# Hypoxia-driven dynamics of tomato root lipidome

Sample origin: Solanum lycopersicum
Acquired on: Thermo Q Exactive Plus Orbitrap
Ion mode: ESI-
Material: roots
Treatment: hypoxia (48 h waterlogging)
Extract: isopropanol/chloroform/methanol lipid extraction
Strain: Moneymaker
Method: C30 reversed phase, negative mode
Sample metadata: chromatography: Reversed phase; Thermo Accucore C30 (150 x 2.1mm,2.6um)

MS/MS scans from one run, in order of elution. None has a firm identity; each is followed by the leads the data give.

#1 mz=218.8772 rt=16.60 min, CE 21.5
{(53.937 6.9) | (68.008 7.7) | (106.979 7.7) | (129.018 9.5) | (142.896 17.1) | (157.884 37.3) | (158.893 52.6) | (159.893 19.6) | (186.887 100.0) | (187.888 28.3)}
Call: Likely inorganic or metal-containing ion. Confidence 0.80.

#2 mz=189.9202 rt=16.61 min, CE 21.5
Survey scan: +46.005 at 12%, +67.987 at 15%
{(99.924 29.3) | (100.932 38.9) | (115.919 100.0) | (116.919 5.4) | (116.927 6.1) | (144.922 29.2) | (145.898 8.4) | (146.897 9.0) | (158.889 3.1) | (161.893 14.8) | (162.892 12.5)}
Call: Likely inorganic or metal-containing ion. Confidence 0.80.

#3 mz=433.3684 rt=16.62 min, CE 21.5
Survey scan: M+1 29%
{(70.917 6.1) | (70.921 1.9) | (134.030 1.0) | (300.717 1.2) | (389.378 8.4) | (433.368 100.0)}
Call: C28H49O3-; most likely C28H50O3 as [M-H]-. No structure assigned.

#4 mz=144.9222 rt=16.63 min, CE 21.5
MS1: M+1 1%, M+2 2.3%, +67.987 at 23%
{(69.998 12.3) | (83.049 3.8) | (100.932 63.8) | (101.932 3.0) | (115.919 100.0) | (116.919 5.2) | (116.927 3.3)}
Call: Likely inorganic or metal-containing ion. Confidence 0.80.

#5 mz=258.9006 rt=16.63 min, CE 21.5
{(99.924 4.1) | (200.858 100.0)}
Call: Likely inorganic or metal-containing ion. A better scan would help confirm this. Confidence 0.78.

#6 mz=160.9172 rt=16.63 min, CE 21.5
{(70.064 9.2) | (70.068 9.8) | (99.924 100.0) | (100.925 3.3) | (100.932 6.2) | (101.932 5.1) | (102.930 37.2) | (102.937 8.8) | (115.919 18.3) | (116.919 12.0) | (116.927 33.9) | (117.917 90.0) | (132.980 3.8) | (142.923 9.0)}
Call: Likely inorganic or metal-containing ion. Confidence 0.80. The spectrum may be mixed.

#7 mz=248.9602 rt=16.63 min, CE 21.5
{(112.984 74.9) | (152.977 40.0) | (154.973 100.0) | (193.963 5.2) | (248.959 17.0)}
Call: Likely inorganic or metal-containing ion. Confidence 0.80.

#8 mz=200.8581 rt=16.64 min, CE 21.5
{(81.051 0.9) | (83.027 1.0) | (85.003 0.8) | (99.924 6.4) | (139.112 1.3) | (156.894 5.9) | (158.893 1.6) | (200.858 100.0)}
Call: Likely inorganic or metal-containing ion. Confidence 0.80.

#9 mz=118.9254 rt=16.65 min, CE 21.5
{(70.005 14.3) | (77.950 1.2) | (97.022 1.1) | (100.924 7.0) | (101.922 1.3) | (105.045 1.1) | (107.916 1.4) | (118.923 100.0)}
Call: Likely inorganic or metal-containing ion. A better scan would help confirm this. Confidence 0.78. The spectrum may be mixed.

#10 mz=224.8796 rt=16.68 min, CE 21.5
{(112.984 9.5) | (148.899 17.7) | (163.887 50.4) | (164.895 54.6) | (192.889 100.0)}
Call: Likely inorganic or metal-containing ion. Confidence 0.80.

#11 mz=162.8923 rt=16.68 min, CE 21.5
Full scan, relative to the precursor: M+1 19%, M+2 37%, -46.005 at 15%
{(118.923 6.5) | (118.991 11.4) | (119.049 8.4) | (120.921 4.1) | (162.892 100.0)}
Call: Likely inorganic or metal-containing ion. A better scan would help confirm this. Confidence 0.78.

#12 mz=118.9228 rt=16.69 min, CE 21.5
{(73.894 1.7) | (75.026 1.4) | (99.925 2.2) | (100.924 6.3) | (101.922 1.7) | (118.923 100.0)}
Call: Likely inorganic or metal-containing ion. Confidence 0.65. The spectrum may be mixed.

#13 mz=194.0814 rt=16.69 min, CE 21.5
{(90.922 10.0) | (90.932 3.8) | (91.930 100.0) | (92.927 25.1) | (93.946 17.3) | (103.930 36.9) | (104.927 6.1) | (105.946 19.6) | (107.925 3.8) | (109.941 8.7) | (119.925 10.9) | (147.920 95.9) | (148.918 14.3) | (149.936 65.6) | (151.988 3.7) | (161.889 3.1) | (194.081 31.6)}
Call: Likely inorganic or metal-containing ion. Confidence 0.80. The spectrum may be mixed.

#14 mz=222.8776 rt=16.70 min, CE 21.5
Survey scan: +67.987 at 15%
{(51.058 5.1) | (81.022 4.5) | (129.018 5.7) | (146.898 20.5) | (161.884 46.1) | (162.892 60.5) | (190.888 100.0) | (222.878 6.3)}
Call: Likely inorganic or metal-containing ion. Confidence 0.80.

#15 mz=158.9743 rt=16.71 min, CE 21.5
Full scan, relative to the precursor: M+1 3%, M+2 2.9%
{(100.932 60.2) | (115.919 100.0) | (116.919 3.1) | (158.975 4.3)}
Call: Likely inorganic or metal-containing ion. Confidence 0.80.

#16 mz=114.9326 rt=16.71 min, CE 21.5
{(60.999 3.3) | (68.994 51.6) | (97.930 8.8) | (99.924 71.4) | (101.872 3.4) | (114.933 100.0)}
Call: Likely inorganic or metal-containing ion. A better scan would help confirm this. Confidence 0.78.
